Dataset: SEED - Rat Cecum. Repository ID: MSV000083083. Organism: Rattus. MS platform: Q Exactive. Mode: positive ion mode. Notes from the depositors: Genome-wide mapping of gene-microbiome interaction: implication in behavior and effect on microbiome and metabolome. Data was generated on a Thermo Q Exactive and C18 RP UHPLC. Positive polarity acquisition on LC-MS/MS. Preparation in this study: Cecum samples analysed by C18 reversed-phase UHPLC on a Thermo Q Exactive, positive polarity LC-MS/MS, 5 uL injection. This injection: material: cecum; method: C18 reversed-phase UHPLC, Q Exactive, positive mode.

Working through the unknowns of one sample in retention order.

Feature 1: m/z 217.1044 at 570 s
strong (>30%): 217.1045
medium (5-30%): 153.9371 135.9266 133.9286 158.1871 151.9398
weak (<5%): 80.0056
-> Reads as inorganic or metal-containing ion. Estimated probability 0.80.

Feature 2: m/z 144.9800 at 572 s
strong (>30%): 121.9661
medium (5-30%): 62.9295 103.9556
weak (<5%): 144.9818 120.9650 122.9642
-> Reads as inorganic or metal-containing ion. A better scan would help confirm this. Estimated probability 0.78.

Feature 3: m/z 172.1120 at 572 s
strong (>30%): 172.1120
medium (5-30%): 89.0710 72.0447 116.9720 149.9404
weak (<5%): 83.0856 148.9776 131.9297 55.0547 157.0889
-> Ion formula probably C12H14N+. This ion alone may not settle the call.

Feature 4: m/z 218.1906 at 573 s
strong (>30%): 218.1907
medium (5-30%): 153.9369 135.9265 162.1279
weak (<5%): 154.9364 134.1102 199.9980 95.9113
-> Ion formula probably C15H24N+. A better scan would help confirm this.

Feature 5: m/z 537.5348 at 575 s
strong (>30%): 282.2793 [C18H36NO+]
medium (5-30%): 281.2967 299.3056 [C18H39N2O+] 108.1270
weak (<5%): 62.0559 119.1593 60.9704
-> [M+H]+ of C34H68N2O2; probably N-[2-(hexadecanoylamino)ethyl]hexadecanamide, CCCCCCCCCCCCCCCC(=O)NCCNC(=O)CCCCCCCCCCCCCCC or a near isomer. Likely class: Fatty Acyls. Estimated probability 0.72.
Structure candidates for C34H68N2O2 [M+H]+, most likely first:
- 0.72 N-[2-(hexadecanoylamino)ethyl]hexadecanamide, CCCCCCCCCCCCCCCC(=O)NCCNC(=O)CCCCCCCCCCCCCCC
- 0.04 2-hexyl-N-[2-(2-hexyldecanoylamino)ethyl]decanamide, CCCCCCCCC(CCCCCC)C(=O)NCCNC(=O)C(CCCCCC)CCCCCCCC
- 0.24 none of these

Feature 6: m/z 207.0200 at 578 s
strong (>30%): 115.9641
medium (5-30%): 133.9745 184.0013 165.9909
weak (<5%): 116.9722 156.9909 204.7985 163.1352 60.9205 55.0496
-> Reads as inorganic or metal-containing ion. A better scan would help confirm this. Estimated probability 0.78.

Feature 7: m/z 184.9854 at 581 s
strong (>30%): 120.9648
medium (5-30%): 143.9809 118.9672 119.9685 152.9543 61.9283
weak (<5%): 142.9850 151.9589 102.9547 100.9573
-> Reads as inorganic or metal-containing ion. Estimated probability 0.80.

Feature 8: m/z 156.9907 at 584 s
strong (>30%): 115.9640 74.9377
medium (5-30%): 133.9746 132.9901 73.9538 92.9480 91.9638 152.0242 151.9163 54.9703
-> Reads as inorganic or metal-containing ion. Estimated probability 0.80.

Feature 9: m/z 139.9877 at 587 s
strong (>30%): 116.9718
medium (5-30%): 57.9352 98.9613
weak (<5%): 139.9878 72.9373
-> Reads as inorganic or metal-containing ion. Estimated probability 0.80.

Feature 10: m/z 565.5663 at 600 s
strong (>30%): 282.2785 [C18H36NO+] 310.3096 [C20H40NO+] 281.2949 [C18H37N2+]
medium (5-30%): 309.3260 [C20H41N2+] 299.3049 [C18H39N2O+] 327.3364 [C20H43N2O+] 311.3137 283.2814
weak (<5%): 565.5655 [precursor] 300.3094
-> [M+H]+ of C36H72N2O2; probably N-[2-(hexadecanoylamino)ethyl]octadecanamide, CCCCCCCCCCCCCCCCCC(=O)NCCNC(=O)CCCCCCCCCCCCCCC or a near isomer. Likely class: Fatty Acyls. Estimated probability 0.73.
Structure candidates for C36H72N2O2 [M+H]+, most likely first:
- 0.73 N-[2-(hexadecanoylamino)ethyl]octadecanamide, CCCCCCCCCCCCCCCCCC(=O)NCCNC(=O)CCCCCCCCCCCCCCC
- 0.27 none of these

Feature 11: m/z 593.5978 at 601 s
strong (>30%): 310.3097 [C20H40NO+]
medium (5-30%): 309.3254 [C20H41N2+] 327.3362 [C20H43N2O+] 364.6708 223.8633 199.2116 59.0495 [C3H7O+]
weak (<5%): 73.9200
-> [M+H]+ of C38H76N2O2; probably CCCCCCCCCCCCCCCCCC(=O)NCCNC(=O)CCCCCCCCCCCCCCCCC or a near isomer. Likely class: Fatty Acyls. Estimated probability 0.73.
Structure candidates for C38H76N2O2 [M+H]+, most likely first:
- 0.73 CCCCCCCCCCCCCCCCCC(=O)NCCNC(=O)CCCCCCCCCCCCCCCCC
- 0.27 none of these

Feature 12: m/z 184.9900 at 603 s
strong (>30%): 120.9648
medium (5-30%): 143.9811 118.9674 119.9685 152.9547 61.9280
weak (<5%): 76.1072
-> Reads as inorganic or metal-containing ion. Estimated probability 0.80.

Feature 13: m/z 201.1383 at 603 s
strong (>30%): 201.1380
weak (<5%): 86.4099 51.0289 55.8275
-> Ion formula probably C13H17N2+. A better scan would help confirm this.

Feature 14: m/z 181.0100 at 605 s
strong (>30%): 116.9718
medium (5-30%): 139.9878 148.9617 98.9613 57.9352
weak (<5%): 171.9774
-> Reads as inorganic or metal-containing ion. Estimated probability 0.80.

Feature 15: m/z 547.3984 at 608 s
strong (>30%): 305.1378 [C17H21O5+] 193.0132 [C9H5O5+] 71.0858 [C5H11+] 57.0703 [C4H9+]
medium (5-30%): 113.1324 [C8H17+] 186.1848
weak (<5%): 224.2068 387.3484 69.0963 81.0939
-> C33H55O6+; most likely C33H54O6 as [M+H]+. No structure assigned. Likely class: Benzene and substituted derivatives. Estimated probability 1.00.
Structure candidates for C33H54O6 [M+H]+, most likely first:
- 0.30 Tris(2-ethylhexyl)trimellitate, CCCCC(CC)COC(=O)c1ccc(C(=O)OCC(CC)CCCC)c(C(=O)OCC(CC)CCCC)c1
- 0.12 tris(6-methylheptyl) benzene-1,2,4-tricarboxylate, CC(C)CCCCCOC(=O)c1ccc(C(=O)OCCCCCC(C)C)c(C(=O)OCCCCCC(C)C)c1
- 0.11 trioctyl benzene-1,2,4-tricarboxylate, CCCCCCCCOC(=O)c1ccc(C(=O)OCCCCCCCC)c(C(=O)OCCCCCCCC)c1
- 0.04 tris(2-ethylhexyl) benzene-1,2,3-tricarboxylate, CCCCC(CC)COC(=O)c1cccc(C(=O)OCC(CC)CCCC)c1C(=O)OCC(CC)CCCC
- 0.04 tris(6-methylheptyl) benzene-1,2,3-tricarboxylate, CC(C)CCCCCOC(=O)c1cccc(C(=O)OCCCCCC(C)C)c1C(=O)OCCCCCC(C)C
- 0.39 none of these
